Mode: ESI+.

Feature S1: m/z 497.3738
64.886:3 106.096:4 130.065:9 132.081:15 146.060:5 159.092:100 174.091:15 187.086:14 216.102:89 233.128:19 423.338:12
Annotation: Tentatively CCCCCCCCC=CCCCCCCCC(=O)NC(Cc1c[nH]c2ccccc12)C(=O)OCC or a related isomer (C31H48N2O3, [M+H]+). (p = 0.53). Elutes at 8.8 min.
Candidates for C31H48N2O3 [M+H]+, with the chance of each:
CCCCCCCCC=CCCCCCCCC(=O)NC(Cc1c[nH]c2ccccc12)C(=O)OCC: 0.42
something else: 0.58
Annotated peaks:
423.338 C28H43N2O+
233.128 C13H17N2O2+
216.102 C13H14NO2+
187.086 C11H11N2O+
174.091 C11H12NO+
159.092 C10H11N2+
146.060 C9H8NO+
132.081 C9H10N+
130.065 C9H8N+

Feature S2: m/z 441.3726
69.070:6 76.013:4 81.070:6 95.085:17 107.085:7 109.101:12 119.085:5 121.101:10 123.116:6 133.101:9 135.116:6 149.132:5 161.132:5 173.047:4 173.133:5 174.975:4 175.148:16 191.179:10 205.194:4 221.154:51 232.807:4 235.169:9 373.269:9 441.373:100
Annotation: Ion C30H49O2+, likely [M+H]+ of C30H48O2; structure open. Class: Prenol lipids. (p = 0.88). Elutes at 8.8 min.
Candidates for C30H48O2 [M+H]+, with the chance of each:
11-oxo-beta-amyrin, CC1(C)CCC2(C)CCC3(C)C(=CC(=O)C4C5(C)CCC(O)C(C)(C)C5CCC43C)C2C1: 0.11
11-oxo-alpha-amyrin, CC1CCC2(C)CCC3(C)C(=CC(=O)C4C5(C)CCC(O)C(C)(C)C5CCC43C)C2C1C: 0.03
something else: 0.86
Annotated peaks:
441.373 C30H49O2+ (precursor)
235.169 C15H23O2+
221.154 C14H21O2+
205.194 C15H25+
191.179 C14H23+
175.148 C13H19+
173.133 C13H17+
161.132 C12H17+
149.132 C11H17+
135.116 C10H15+
133.101 C10H13+
123.116 C9H15+
121.101 C9H13+
119.085 C9H11+
109.101 C8H13+
107.085 C8H11+
95.085 C7H11+
81.070 C6H9+
69.070 C5H9+

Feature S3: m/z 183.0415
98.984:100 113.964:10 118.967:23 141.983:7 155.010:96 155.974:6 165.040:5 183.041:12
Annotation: Ion C5H12O5P+, likely [M+H]+ of C5H11O5P; structure open. (p = 0.83). Elutes at 8.9 min.
Candidates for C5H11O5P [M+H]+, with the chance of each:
ethyl oxiran-2-ylmethyl hydrogen phosphate, CCOP(=O)(O)OCC1CO1: 0.18
CCOP1(=O)OCC(CO)O1 (in silico): 0.09
CCOP1(=O)OCC(O)CO1 (in silico): 0.03
something else: 0.70
Annotated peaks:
183.041 C5H12O5P+ (precursor)
155.010 C3H8O5P+
98.984 H4O4P+

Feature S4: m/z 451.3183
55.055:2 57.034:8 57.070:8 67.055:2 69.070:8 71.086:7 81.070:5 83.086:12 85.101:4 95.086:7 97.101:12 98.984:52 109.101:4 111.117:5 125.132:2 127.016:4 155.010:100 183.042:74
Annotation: Probably LPA O-20:1, C23H47O6P, as [M+H]+. (p = 0.74). Elutes at 8.9 min.
Annotated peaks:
183.042 C5H12O5P+
155.010 C3H8O5P+
111.117 C8H15+
98.984 H4O4P+
97.101 C7H13+
95.086 C7H11+
85.101 C6H13+
83.086 C6H11+
81.070 C6H9+
71.086 C5H11+
69.070 C5H9+
57.070 C4H9+
57.034 C3H5O+

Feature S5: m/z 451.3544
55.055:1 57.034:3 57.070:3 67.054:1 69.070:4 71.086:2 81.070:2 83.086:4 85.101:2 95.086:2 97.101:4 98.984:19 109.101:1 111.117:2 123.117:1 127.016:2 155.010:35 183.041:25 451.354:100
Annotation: Ion C29H48NaO2+, likely [M+Na]+ of C29H48O2; structure open. Class: Steroids and steroid derivatives. This ion alone may not settle the call. (p = 0.80). Elutes at 9.0 min.
Annotated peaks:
451.354 C29H48NaO2+ (precursor)
183.041 C10H8NaO2+
127.016 C7H4NaO+
111.117 C8H15+
97.101 C7H13+
95.086 C7H11+
85.101 C6H13+
83.086 C6H11+
81.070 C6H9+
71.086 C5H11+
69.070 C5H9+
57.070 C4H9+
57.034 C3H5O+

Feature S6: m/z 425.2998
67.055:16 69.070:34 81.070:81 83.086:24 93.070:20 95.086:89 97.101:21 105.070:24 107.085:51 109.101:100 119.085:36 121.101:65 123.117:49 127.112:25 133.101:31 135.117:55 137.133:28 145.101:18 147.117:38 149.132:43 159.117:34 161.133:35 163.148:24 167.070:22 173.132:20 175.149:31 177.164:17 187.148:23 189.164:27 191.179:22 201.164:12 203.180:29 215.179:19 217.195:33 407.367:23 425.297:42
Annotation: Tentative formulas, best first: C23H41N2O5+, score 0.22. Low-mass fragments fit 173.132 C13H17+, 167.070 C9H11O3+, 163.148 C12H19+, 161.133 C12H17+, 149.132 C11H17+, 147.117 C11H15+, 145.101 C11H13+, 137.133 C10H17+, 135.117 C10H15+, 133.101 C10H13+, 127.112 C8H15O+, 123.117 C9H15+, 121.101 C9H13+, 119.085 C9H11+, 109.101 C8H13+, 107.085 C8H11+, 105.070 C8H9+, 97.101 C7H13+, 95.086 C7H11+, 93.070 C7H9+, 83.086 C6H11+, 81.070 C6H9+, 69.070 C5H9+, 67.055 C5H7+. Elutes at 9.0 min.

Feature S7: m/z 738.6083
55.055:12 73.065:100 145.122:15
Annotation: Ion formula probably C40H84NO10+. This ion alone may not settle the call. (p = 0.67). Elutes at 9.1 min.
Annotated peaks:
145.122 C8H17O2+
73.065 C4H9O+
55.055 C4H7+

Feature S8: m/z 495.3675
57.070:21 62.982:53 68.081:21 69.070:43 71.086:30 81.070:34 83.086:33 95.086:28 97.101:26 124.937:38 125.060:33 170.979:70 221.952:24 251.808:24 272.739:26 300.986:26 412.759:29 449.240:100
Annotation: Ion formula probably C29H51O6+. This ion alone may not settle the call. Elutes at 9.1 min.

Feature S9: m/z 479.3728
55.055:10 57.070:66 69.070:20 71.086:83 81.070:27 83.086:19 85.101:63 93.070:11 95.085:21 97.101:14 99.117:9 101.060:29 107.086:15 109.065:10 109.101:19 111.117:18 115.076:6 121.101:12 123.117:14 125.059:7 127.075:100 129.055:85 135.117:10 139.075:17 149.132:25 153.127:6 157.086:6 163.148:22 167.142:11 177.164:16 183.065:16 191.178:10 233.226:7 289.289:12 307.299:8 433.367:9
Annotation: Ion formula probably C29H51O5+. A better scan would help confirm this. (p = 0.76). Elutes at 9.1 min.
Annotated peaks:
433.367 C28H49O3+
307.299 C21H39O+
289.289 C21H37+
233.226 C17H29+
191.178 C14H23+
183.065 C9H11O4+
177.164 C13H21+
163.148 C12H19+
157.086 C8H13O3+
153.127 C10H17O+
149.132 C11H17+
139.075 C8H11O2+
135.117 C10H15+
129.055 C6H9O3+
127.075 C7H11O2+
125.059 C7H9O2+
123.117 C9H15+
121.101 C9H13+
115.076 C6H11O2+
111.117 C8H15+
109.101 C8H13+
109.065 C7H9O+
107.086 C8H11+
101.060 C5H9O2+
99.117 C7H15+
97.101 C7H13+
95.085 C7H11+
93.070 C7H9+
85.101 C6H13+
83.086 C6H11+
81.070 C6H9+
71.086 C5H11+
69.070 C5H9+
57.070 C4H9+
55.055 C4H7+

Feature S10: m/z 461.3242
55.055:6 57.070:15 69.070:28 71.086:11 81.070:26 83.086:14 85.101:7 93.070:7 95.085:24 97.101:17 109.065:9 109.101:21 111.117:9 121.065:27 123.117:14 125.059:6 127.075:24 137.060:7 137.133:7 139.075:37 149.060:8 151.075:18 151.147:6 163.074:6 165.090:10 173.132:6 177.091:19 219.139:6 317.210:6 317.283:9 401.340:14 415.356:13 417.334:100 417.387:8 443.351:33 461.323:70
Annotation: Neutral losses: CO2 to 417.334. Low-mass fragments fit 173.132 C13H17+, 151.075 C9H11O2+, 139.075 C8H11O2+, 137.060 C8H9O2+, 127.075 C7H11O2+, 125.059 C7H9O2+, 123.117 C9H15+, 121.065 C8H9O+, 111.117 C8H15+, 109.101 C8H13+, 109.065 C7H9O+, 97.101 C7H13+, 95.085 C7H11+, 93.070 C7H9+, 85.101 C6H13+, 83.086 C6H11+, 81.070 C6H9+, 71.086 C5H11+, 69.070 C5H9+, 57.070 C4H9+, 55.055 C4H7+. Elutes at 9.1 min.

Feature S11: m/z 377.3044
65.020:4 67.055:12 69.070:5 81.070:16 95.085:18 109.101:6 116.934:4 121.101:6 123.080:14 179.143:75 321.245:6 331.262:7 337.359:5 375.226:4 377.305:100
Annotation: Ion C24H41O3+, likely [M+H]+ of C24H40O3; structure open. (p = 0.80). Elutes at 9.1 min.
Candidates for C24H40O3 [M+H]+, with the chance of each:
CCCCCc1oc(C=CCCCCCCCCC(=O)OCC)c(C)c1C (in silico): 0.16
something else: 0.84
Annotated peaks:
377.305 C24H41O3+ (precursor)
179.143 C12H19O+
123.080 C8H11O+
121.101 C9H13+
109.101 C8H13+
95.085 C7H11+
81.070 C6H9+
69.070 C5H9+
67.055 C5H7+

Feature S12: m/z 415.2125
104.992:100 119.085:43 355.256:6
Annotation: Ion formula probably C24H31O6+. A better scan would help confirm this. Elutes at 9.2 min.

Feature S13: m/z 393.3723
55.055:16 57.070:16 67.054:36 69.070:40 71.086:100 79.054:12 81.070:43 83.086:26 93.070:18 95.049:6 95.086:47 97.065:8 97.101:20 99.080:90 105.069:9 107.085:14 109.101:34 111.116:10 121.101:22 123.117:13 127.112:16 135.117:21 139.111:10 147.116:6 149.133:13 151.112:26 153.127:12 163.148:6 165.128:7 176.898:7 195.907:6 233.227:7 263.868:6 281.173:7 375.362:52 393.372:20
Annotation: Probably FA 26:2, C26H48O2, as [M+H]+. (p = 0.75). Elutes at 9.3 min.
Annotated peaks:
393.372 C26H49O2+ (precursor)
375.362 C26H47O+
233.227 C17H29+
165.128 C11H17O+
163.148 C12H19+
153.127 C10H17O+
151.112 C10H15O+
149.133 C11H17+
147.116 C11H15+
139.111 C9H15O+
135.117 C10H15+
127.112 C8H15O+
123.117 C9H15+
121.101 C9H13+
111.116 C8H15+
109.101 C8H13+
107.085 C8H11+
105.069 C8H9+
99.080 C6H11O+
97.101 C7H13+
97.065 C6H9O+
95.086 C7H11+
95.049 C6H7O+
93.070 C7H9+
83.086 C6H11+
81.070 C6H9+
79.054 C6H7+
71.086 C5H11+
69.070 C5H9+
67.054 C5H7+
57.070 C4H9+
55.055 C4H7+

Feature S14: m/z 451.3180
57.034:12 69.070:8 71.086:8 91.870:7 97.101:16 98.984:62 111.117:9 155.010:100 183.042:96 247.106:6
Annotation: Probably LPA O-20:1, C23H47O6P, as [M+H]+. (p = 0.73). Elutes at 9.3 min.
Annotated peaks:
183.042 C5H12O5P+
155.010 C3H8O5P+
111.117 C8H15+
98.984 H4O4P+
97.101 C7H13+
71.086 C5H11+
69.070 C5H9+
57.034 C3H5O+

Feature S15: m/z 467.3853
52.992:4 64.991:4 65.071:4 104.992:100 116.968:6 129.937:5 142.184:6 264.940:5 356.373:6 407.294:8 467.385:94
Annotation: Ion formula probably C30H52NaO2+. This ion alone may not settle the call. Elutes at 9.3 min.

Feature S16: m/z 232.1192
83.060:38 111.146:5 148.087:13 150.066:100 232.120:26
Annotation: Ion formula probably C11H14N5O+. This spectrum alone may not be enough to confirm it. (p = 0.70). Elutes at 9.4 min.
Annotated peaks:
232.120 C11H14N5O+ (precursor)
150.066 C7H8N3O+
148.087 C8H10N3+
83.060 C4H7N2+

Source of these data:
Source given for the study: environmental samples
Acquired on: Q Exactive
Study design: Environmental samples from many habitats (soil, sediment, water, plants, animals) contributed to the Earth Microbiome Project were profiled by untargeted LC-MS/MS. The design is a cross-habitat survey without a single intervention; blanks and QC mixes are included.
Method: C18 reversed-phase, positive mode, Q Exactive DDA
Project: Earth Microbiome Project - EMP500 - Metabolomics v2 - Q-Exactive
